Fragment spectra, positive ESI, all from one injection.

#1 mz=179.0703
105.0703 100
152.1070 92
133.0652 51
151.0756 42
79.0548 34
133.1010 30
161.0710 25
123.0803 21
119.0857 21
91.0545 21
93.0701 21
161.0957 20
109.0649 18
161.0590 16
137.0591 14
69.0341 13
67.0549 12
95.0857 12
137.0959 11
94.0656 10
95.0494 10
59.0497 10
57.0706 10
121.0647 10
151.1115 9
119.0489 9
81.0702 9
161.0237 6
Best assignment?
Precursor loses CO to 151.0756, CH2O2 to 133.0652, C2H2O3 to 105.0703, C3H2O3 to 93.0701. Small ions: 151.0756 C9H11O2+, 123.0803 C8H11O+, 121.0647 C8H9O+, 119.0857 C9H11+, 119.0489 C8H7O+, 109.0649 C7H9O+, 105.0703 C8H9+, 95.0494 C6H7O+, 93.0701 C7H9+, 91.0545 C7H7+, 81.0702 C6H9+, 69.0341 C4H5O+. Possible markers: 91.0545 (benzyl or tropylium). Retention 187 s.

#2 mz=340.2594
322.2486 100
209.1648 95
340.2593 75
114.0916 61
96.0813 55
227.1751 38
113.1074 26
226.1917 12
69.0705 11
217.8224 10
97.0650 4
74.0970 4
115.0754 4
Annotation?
[M+H]+ of C18H33N3O3, probably O=C1CCCCCNC(=O)CCCCCNC(=O)CCCCCN1. Class: Lactams. Confidence 0.75. Retention 183 s.
Ranked candidates for C18H33N3O3 [M+H]+: O=C1CCCCCNC(=O)CCCCCNC(=O)CCCCCN1 0.75; none of these 0.25
Peak assignments: 69.0705 = C5H9+; 96.0813 = C6H10N+; 113.1074 = C6H13N2+; 114.0916 = C6H12NO+; 209.1648 = C12H21N2O+; 226.1917 = C12H24N3O+; 227.1751 = C12H23N2O2+; 322.2486 = C18H32N3O2+ (loss of H2O); 340.2593 = C18H34N3O3+ precursor

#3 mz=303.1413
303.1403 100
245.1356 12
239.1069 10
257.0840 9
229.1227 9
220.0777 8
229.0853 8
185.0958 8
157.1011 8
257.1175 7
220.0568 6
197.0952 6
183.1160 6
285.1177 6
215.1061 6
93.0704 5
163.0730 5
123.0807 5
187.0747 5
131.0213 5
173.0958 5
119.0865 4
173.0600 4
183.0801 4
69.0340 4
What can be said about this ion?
Best ion formula, uncertain: C12H24NaO7+. This ion alone may not settle the call. Retention 184 s.

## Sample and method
Source given for the study: environmental samples
Acquired on: Q Exactive HF
Preparation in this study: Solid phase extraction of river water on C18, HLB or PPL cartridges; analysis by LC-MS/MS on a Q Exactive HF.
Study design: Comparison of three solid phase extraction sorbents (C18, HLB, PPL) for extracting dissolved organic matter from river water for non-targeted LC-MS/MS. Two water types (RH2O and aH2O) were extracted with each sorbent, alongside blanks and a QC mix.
Sample metadata: extract: HLB solid phase extraction; material: river water dissolved organic matter
Project: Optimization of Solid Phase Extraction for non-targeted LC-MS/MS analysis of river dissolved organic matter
